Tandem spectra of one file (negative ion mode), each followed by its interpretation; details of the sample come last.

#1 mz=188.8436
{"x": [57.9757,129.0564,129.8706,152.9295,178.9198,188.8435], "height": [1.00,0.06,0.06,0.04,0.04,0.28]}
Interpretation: Reads as inorganic or metal-containing ion. Elutes at 0.9 min. CE 40.

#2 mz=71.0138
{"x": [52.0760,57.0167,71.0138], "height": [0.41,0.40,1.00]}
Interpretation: Ion formula probably C3H3O2-. Possibly formed in the source. Elutes at 0.8 min. CE 30.

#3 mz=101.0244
{"x": [59.0139,59.0207], "height": [1.00,0.34], "annotation": ["C2H3O2-",""]}
Interpretation: Ion formula probably C4H5O3-. Elutes at 0.5 min. CE 40.

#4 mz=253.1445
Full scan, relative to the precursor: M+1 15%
{"x": [57.0346,59.0138,80.0270,191.0879,191.1436,201.0712,202.0788,203.0869,209.1546,253.1440], "height": [0.01,0.01,0.01,0.03,0.02,0.08,0.26,0.23,1.00,0.09], "annotation": ["","","","","","","","","C13H21O2-","precursor"]}
Interpretation: [M-H]- of C14H22O4; a weak lead is C=C1C(=O)OC(CCCCCCCC)C1C(=O)O or something close to it. Elutes at 0.6 min. CE 40.
Chance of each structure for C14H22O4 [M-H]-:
  C=C1C(=O)OC(CCCCCCCC)C1C(=O)O 0.39
  something else 0.61

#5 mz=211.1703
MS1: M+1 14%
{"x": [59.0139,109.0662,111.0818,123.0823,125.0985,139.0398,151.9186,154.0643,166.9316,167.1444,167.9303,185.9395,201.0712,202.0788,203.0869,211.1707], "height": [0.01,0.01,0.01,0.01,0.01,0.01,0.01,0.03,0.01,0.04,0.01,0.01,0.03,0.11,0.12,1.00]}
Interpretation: Ion formula probably C13H23O2-. Elutes at 0.4 min. CE 40.

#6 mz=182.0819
{"x": [61.9828,100.9250,108.0218,119.9906,138.0195], "height": [0.11,0.14,0.56,0.13,1.00], "annotation": ["","","C6H4O2-•","","C6H4NO3-"]}
Interpretation: Ion formula probably C9H12NO3-. Elutes at 0.5 min. CE 50.
Chance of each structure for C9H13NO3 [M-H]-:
  Corbadrine, CC(N)C(O)c1ccc(O)c(O)c1 0.34
  something else 0.66

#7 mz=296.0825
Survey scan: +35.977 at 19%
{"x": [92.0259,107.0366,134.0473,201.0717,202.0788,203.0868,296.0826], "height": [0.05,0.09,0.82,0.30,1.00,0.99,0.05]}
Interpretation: Small ions: 134.0473 C5H4N5-, 107.0366 C4H3N4-. No confident formula. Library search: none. Elutes at 0.6 min. CE 50.

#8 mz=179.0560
{"x": [87.0090,99.9262,161.0455,179.0567], "height": [0.50,0.30,0.46,1.00], "annotation": ["C3H3O3-","","C6H9O5-","precursor"]}
Interpretation: Ion C6H11O6-, likely [M-H]- of C6H12O6; structure open. The spectrum may be mixed. Elutes at 1.0 min. CE 30.
Chance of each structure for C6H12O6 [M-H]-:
  myo-Inositol, OC1C(O)C(O)C(O)C(O)C1O 0.30
  3-deoxy-arabino-hexonic acid, O=C(O)C(O)CC(O)C(O)CO 0.05
  something else 0.65

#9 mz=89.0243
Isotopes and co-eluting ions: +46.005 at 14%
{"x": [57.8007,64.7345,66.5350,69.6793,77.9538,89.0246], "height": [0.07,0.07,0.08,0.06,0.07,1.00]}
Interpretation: Ion formula probably C3H5O3-. A better scan would help confirm this. Elutes at 1.0 min. CE 30.

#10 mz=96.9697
{"x": [55.5727,78.9592], "height": [0.29,1.00], "annotation": ["","O3P-"]}
Interpretation: Composition H2O4P-; not identified further. Possibly formed in the source. Elutes at 1.1 min. CE 30.

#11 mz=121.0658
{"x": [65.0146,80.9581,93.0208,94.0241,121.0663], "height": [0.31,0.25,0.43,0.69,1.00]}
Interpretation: Ion formula probably C8H9O-. The spectrum may be mixed. Elutes at 0.6 min. CE 40.

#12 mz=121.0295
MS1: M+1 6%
{"x": [92.0267,93.0344,121.0294], "height": [0.03,0.01,1.00], "annotation": ["C6H4O-•","C6H5O-","precursor"]}
Interpretation: Tentatively 4-hydroxybenzaldehyde, O=Cc1ccc(O)cc1 (C7H6O2, [M-H]-). Likely class: Organooxygen compounds. Elutes at 0.4 min. CE 40.
Chance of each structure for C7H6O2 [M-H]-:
  4-hydroxybenzaldehyde, O=Cc1ccc(O)cc1 0.63
  3-Hydroxybenzaldehyde, O=Cc1cccc(O)c1 0.15
  5-(hydroxymethylidene)cyclopenta-1,3-diene-1-carbaldehyde, O=CC1=CC=CC1=CO 0.03
  something else 0.19

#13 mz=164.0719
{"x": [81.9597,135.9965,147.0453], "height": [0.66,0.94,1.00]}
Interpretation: Ion C9H10NO2-, likely [M-H]- of C9H11NO2; structure open. Elutes at 0.6 min. CE 10.

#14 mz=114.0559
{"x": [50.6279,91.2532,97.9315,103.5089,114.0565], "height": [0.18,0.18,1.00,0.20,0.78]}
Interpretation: Ion formula probably C5H8NO2-. A better scan would help confirm this. Much of the strong signal is not assigned to this ion. Elutes at 0.8 min. CE 40.

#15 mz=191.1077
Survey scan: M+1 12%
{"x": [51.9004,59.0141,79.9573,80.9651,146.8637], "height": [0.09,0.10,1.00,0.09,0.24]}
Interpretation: Ion formula probably C12H15O2-. Much of the strong signal is not assigned to this ion. Elutes at 0.5 min. CE 50.

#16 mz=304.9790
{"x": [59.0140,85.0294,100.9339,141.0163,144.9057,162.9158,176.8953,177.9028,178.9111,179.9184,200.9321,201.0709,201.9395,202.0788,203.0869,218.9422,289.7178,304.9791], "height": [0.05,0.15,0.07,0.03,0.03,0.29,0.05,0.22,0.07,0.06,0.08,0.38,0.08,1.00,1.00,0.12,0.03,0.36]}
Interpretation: Small ions: 85.0294 C4H5O2-, 59.0140 C2H3O2-. No confident formula. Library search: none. Elutes at 0.8 min. CE 40.

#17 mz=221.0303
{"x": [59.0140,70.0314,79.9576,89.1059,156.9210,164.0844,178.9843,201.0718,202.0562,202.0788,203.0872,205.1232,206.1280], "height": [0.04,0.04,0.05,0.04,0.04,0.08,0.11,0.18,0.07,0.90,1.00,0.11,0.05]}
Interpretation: Ion formula probably C7H9O8-. This spectrum alone may not be enough to confirm it. The spectrum may be mixed. Elutes at 0.5 min. CE 50.

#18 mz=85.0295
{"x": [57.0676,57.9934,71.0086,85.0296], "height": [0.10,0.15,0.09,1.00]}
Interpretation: Ion formula probably C4H5O2-. The spectrum may be mixed. Elutes at 1.3 min. CE 10.

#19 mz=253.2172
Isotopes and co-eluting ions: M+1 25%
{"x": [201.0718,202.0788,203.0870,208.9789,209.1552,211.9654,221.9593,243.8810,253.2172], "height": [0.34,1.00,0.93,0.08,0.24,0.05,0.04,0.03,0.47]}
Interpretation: Ion C16H29O2-, likely [M-H]- of C16H30O2; structure open. Much of the strong signal is not assigned to this ion. Elutes at 1.4 min. CE 40.

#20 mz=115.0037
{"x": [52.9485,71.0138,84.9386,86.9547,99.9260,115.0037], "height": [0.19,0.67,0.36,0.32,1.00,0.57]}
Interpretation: Ion C4H3O4-, likely [M-H]- of C4H4O4; structure open. The spectrum may be mixed. Elutes at 1.3 min. CE 10.

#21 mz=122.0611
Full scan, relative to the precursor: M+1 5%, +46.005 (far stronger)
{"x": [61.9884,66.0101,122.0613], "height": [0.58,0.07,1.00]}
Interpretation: Ion formula probably C7H8NO-. This ion alone may not settle the call. Elutes at 1.0 min. CE 40.

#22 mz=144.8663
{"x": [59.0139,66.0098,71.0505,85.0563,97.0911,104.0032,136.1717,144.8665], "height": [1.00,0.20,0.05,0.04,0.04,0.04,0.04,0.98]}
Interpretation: No confident formula. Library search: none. The spectrum may be mixed. Elutes at 1.1 min. CE 40.

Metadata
Mass spectrometer: Thermo Orbitrap Exploris 120
Preparation in this study: Cells extracted with cold 80% methanol, sonicated, dried under nitrogen and reconstituted. HILIC ( Atlantis Premier BEH Z-HILIC) on Orbitrap Exploris 120, negative ESI, m/z 70-1050, MS2 HCD.
Run type: pooled QC
Sample: material: Colon; chromatography: HILIC; Atlantis Premier BEH Z-HILIC Column (2.1 × 100 mm, 1.7 μm)
Data set: Metabolic Flux Analysis of Glycolysis and the Pentose Phosphate Pathway Using U-¹³C-Glucose Stable Isotope Tracing in WT type and TIGAR-knockout HIEC-6 cells
